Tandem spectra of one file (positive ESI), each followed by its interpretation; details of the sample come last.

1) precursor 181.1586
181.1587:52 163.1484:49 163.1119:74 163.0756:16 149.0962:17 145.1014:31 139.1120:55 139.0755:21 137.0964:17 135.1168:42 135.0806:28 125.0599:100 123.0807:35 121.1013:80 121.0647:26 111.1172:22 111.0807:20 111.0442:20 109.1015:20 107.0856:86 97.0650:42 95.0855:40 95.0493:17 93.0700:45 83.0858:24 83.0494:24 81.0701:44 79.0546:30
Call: Composition C12H21O+; not identified further. (p = 1.00). RT = 434 s.
Peak formulas, by exact mass: m/z 79.0546 C6H7+; m/z 81.0701 C6H9+; m/z 83.0494 C5H7O+ (loss of C7H14); m/z 83.0858 C6H11+ (loss of C6H10O); m/z 93.0700 C7H9+ (loss of C5H12O); m/z 95.0493 C6H7O+ (loss of C6H14); m/z 95.0855 C7H11+ (loss of C5H10O); m/z 97.0650 C6H9O+ (loss of C6H12); m/z 107.0856 C8H11+ (loss of C4H10O); m/z 109.1015 C8H13+ (loss of C4H8O); m/z 111.0807 C7H11O+ (loss of C5H10); m/z 111.1172 C8H15+ (loss of C4H6O); m/z 123.0807 C8H11O+ (loss of C4H10); m/z 135.1168 C10H15+ (loss of C2H6O); m/z 137.0964 C9H13O+ (loss of C3H8); m/z 139.1120 C9H15O+ (loss of C3H6); m/z 163.1484 C12H19+ (loss of H2O); m/z 181.1587 C12H21O+ precursor

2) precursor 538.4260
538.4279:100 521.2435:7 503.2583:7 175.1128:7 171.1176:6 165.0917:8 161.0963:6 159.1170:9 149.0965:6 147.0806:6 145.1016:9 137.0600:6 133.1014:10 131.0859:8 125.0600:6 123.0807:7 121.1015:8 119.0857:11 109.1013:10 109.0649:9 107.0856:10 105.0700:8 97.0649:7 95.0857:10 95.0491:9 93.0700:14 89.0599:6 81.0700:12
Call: Ion formula probably C35H56NO3+. (p = 0.57). RT = 451 s.
Peak formulas, by exact mass: m/z 81.0700 C6H9+; m/z 93.0700 C7H9+; m/z 95.0491 C6H7O+; m/z 95.0857 C7H11+; m/z 97.0649 C6H9O+; m/z 105.0700 C8H9+; m/z 107.0856 C8H11+; m/z 109.0649 C7H9O+; m/z 109.1013 C8H13+; m/z 119.0857 C9H11+; m/z 123.0807 C8H11O+; m/z 125.0600 C7H9O2+; m/z 131.0859 C10H11+; m/z 137.0600 C8H9O2+; m/z 147.0806 C10H11O+; m/z 149.0965 C10H13O+; m/z 159.1170 C12H15+; m/z 161.0963 C11H13O+; m/z 165.0917 C10H13O2+; m/z 171.1176 C13H15+; m/z 175.1128 C12H15O+; m/z 538.4279 C35H56NO3+ precursor

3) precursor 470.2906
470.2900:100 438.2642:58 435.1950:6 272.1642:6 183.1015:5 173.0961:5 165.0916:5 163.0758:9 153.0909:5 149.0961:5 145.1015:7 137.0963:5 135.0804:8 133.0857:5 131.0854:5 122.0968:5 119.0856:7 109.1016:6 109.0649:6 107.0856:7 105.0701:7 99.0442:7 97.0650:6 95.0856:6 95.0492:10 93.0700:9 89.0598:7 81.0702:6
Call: Ion formula probably C28H40NO5+. (p = 0.59). RT = 463 s.
Peak formulas, by exact mass: m/z 81.0702 C6H9+; m/z 93.0700 C7H9+; m/z 95.0492 C6H7O+; m/z 95.0856 C7H11+; m/z 97.0650 C6H9O+; m/z 99.0442 C5H7O2+; m/z 105.0701 C8H9+; m/z 107.0856 C8H11+; m/z 109.0649 C7H9O+; m/z 109.1016 C8H13+; m/z 119.0856 C9H11+; m/z 122.0968 C8H12N+; m/z 131.0854 C10H11+; m/z 135.0804 C9H11O+; m/z 137.0963 C9H13O+; m/z 149.0961 C10H13O+; m/z 153.0909 C9H13O2+; m/z 163.0758 C10H11O2+; m/z 165.0916 C10H13O2+; m/z 173.0961 C12H13O+; m/z 183.1015 C10H15O3+; m/z 272.1642 C17H22NO2+; m/z 438.2642 C27H36NO4+ (loss of CH4O); m/z 470.2900 C28H40NO5+ precursor

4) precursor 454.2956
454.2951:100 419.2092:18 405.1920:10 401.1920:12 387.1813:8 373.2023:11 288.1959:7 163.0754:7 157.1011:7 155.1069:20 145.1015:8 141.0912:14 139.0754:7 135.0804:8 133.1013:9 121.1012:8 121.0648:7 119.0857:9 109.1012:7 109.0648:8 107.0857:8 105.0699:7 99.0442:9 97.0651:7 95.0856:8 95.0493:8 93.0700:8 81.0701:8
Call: Ion formula probably C28H40NO4+. (p = 0.54). RT = 466 s.
Peak formulas, by exact mass: m/z 81.0701 C6H9+; m/z 93.0700 C7H9+; m/z 95.0493 C6H7O+; m/z 95.0856 C7H11+; m/z 97.0651 C6H9O+; m/z 99.0442 C5H7O2+; m/z 105.0699 C8H9+; m/z 107.0857 C8H11+; m/z 109.0648 C7H9O+; m/z 109.1012 C8H13+; m/z 119.0857 C9H11+; m/z 121.0648 C8H9O+; m/z 135.0804 C9H11O+; m/z 139.0754 C8H11O2+; m/z 141.0912 C8H13O2+; m/z 155.1069 C9H15O2+; m/z 157.1011 C12H13+; m/z 163.0754 C10H11O2+; m/z 288.1959 C18H26NO2+; m/z 454.2951 C28H40NO4+ precursor

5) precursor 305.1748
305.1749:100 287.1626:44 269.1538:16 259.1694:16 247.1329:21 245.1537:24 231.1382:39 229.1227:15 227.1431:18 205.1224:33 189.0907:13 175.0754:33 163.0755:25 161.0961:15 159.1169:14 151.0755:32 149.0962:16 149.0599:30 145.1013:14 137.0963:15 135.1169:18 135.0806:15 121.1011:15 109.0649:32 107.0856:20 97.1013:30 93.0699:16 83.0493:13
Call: Composition C18H25O4+; not identified further. (p = 0.99). RT = 474 s.
Peak formulas, by exact mass: m/z 83.0493 C5H7O+; m/z 93.0699 C7H9+; m/z 97.1013 C7H13+; m/z 107.0856 C8H11+; m/z 109.0649 C7H9O+; m/z 135.0806 C9H11O+; m/z 135.1169 C10H15+; m/z 137.0963 C9H13O+; m/z 149.0599 C9H9O2+; m/z 149.0962 C10H13O+; m/z 151.0755 C9H11O2+; m/z 159.1169 C12H15+; m/z 161.0961 C11H13O+; m/z 163.0755 C10H11O2+; m/z 175.0754 C11H11O2+; m/z 189.0907 C12H13O2+; m/z 205.1224 C13H17O2+; m/z 227.1431 C16H19O+ (loss of C2H6O3); m/z 229.1227 C15H17O2+ (loss of C3H8O2); m/z 231.1382 C15H19O2+ (loss of C3H6O2); m/z 245.1537 C16H21O2+ (loss of C2H4O2); m/z 247.1329 C15H19O3+ (loss of C3H6O); m/z 259.1694 C17H23O2+ (loss of CH2O2); m/z 269.1538 C18H21O2+ (loss of 2 H2O); m/z 305.1749 C18H25O4+ precursor

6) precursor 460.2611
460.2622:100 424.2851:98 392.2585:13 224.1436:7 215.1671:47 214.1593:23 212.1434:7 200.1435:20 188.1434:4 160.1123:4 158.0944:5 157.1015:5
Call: Losses from the precursor: HCl to 424.2851. Small ions: 157.1015 C12H13+. RT = 496 s

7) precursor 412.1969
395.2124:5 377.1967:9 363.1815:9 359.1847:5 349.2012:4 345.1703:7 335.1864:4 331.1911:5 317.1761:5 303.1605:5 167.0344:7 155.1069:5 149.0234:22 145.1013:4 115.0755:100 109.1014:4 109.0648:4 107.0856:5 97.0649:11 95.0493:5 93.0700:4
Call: Ion C20H30NO8+, likely [M+NH4]+ of C20H26O8; structure open. (p = 0.88). RT = 497 s.
Peak formulas, by exact mass: m/z 93.0700 C7H9+; m/z 95.0493 C6H7O+; m/z 97.0649 C6H9O+; m/z 107.0856 C8H11+; m/z 109.0648 C7H9O+; m/z 109.1014 C8H13+; m/z 115.0755 C6H11O2+; m/z 149.0234 C8H5O3+; m/z 155.1069 C9H15O2+; m/z 167.0344 C8H7O4+; m/z 335.1864 C19H27O5+ (loss of CH3NO3)

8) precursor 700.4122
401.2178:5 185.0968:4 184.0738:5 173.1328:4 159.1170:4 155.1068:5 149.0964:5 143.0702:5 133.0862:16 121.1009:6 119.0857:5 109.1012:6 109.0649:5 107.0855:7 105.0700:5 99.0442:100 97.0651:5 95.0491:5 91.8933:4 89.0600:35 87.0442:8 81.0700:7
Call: Ion formula probably C32H62NO15+. (p = 0.54). RT = 499 s.
Peak formulas, by exact mass: m/z 81.0700 C6H9+; m/z 87.0442 C4H7O2+; m/z 89.0600 C4H9O2+; m/z 95.0491 C6H7O+; m/z 97.0651 C6H9O+; m/z 99.0442 C5H7O2+; m/z 105.0700 C8H9+; m/z 107.0855 C8H11+; m/z 109.0649 C7H9O+; m/z 109.1012 C8H13+; m/z 119.0857 C9H11+; m/z 143.0702 C7H11O3+; m/z 149.0964 C10H13O+; m/z 155.1068 C9H15O2+; m/z 159.1170 C12H15+; m/z 173.1328 C13H17+; m/z 185.0968 C13H13O+

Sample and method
Source given for the study: Ocean Environmental Samples
MS platform: Q Exactive
Method: Q Exactive
Dataset: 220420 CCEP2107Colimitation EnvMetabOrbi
